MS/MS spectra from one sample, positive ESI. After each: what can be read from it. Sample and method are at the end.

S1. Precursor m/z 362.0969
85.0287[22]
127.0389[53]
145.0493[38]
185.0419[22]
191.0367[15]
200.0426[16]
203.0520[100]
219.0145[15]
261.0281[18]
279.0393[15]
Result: Neutral losses: C6H10O5 to 200.0426. By mass alone: 85.0287 C4H5O2+. No formula scored well. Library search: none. Retention 0.3 min.

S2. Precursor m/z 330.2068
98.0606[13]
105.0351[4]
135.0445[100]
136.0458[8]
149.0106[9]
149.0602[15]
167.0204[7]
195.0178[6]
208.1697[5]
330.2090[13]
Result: Tentatively Piperamide-C9:1, O=C(CCCCCCC=Cc1ccc2c(c1)OCO2)N1CCCC1 (C20H27NO3, [M+H]+). Class: Benzodioxoles. Retention 6.9 min.
Annotated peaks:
98.0606 C5H8NO+
135.0445 C8H7O2+
149.0602 C9H9O2+
208.1697 C13H22NO+
330.2090 precursor
Chance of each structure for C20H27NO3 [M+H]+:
Piperamide-C9:1, O=C(CCCCCCC=Cc1ccc2c(c1)OCO2)N1CCCC1: 0.62
none of these: 0.38

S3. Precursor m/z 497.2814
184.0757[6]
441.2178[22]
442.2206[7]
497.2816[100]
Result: Tentatively bis(2,4-ditert-butylphenyl) hydrogen phosphate, CC(C)(C)c1ccc(OP(=O)(O)Oc2ccc(C(C)(C)C)cc2C(C)(C)C)c(C(C)(C)C)c1 (C28H43O4P, [M+Na]+). Class: Organic phosphoric acids and derivatives. Another ion of the same compound would help confirm this. Retention 8.3 min.
Annotated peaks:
441.2178 C24H35NaO4P+ (C4H8 lost)
497.2816 precursor

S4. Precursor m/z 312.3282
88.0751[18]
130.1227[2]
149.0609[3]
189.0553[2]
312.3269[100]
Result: Tentative composition C20H42NO+. Retention 9.4 min.
Annotated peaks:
88.0751 C4H10NO+
130.1227 C7H16NO+
312.3269 precursor
Chance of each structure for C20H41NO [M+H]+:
4-hexadecylmorpholine, CCCCCCCCCCCCCCCCN1CCOCC1: 0.06
N-hexadecyl-2-methylpropanamide, CCCCCCCCCCCCCCCCNC(=O)C(C)C: 0.04
none of these: 0.90

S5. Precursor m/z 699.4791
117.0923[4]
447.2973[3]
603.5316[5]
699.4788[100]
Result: Tentative composition C39H70O8P+. The selected precursor is its M+2 isotope peak. Retention 9.5 min.

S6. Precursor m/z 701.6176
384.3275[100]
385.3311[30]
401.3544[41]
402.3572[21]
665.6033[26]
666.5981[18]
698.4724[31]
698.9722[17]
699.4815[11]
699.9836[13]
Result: Tentative composition C44H81N2O4+. Retention 9.6 min.
Annotated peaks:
384.3275 C26H42NO+
401.3544 C26H45N2O+
402.3572 C23H48NO4+
Chance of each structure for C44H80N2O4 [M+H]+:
CCCCCCC(O)CCCCCCCCCCC(=O)NCc1cccc(CNC(=O)CCCCCCCCCCC(O)CCCCCC)c1: 0.28
CCCCCCC(O)CCCCCCCCCCC(=O)NCc1ccc(CNC(=O)CCCCCCCCCCC(O)CCCCCC)cc1: 0.17
CCCCCCCC(O)CCCCCCCCCC(=O)NCc1cccc(CNC(=O)CCCCCCCCCC(O)CCCCCCC)c1: 0.03
none of these: 0.52

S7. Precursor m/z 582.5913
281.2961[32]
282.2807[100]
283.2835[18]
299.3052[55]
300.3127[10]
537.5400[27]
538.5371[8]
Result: Likely N-[2-(hexadecanoylamino)ethyl]octadecanamide, CCCCCCCCCCCCCCCCCC(=O)NCCNC(=O)CCCCCCCCCCCCCCC or a close isomer (C36H72N2O2, [M+NH4]+). Retention 12.0 min.
Annotated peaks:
281.2961 C18H37N2+
282.2807 C18H36NO+
299.3052 C18H39N2O+
Chance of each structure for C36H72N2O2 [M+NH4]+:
N-[2-(hexadecanoylamino)ethyl]octadecanamide, CCCCCCCCCCCCCCCCCC(=O)NCCNC(=O)CCCCCCCCCCCCCCC: 0.71
none of these: 0.29

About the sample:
Acquired on: maXis
Study design: Untargeted metabolomics of a plate of diverse complex foods from the Global FoodOmics project, extracted with ethanol. The runs cover many different foods with no controlled comparison, plus solvent blanks and a standard mix.
Sample metadata: method: C18 RP-UHPLC, maXis Impact, positive LC-MS/MS; run type: blank
Data set: GFOP - Food - Plate13 complex
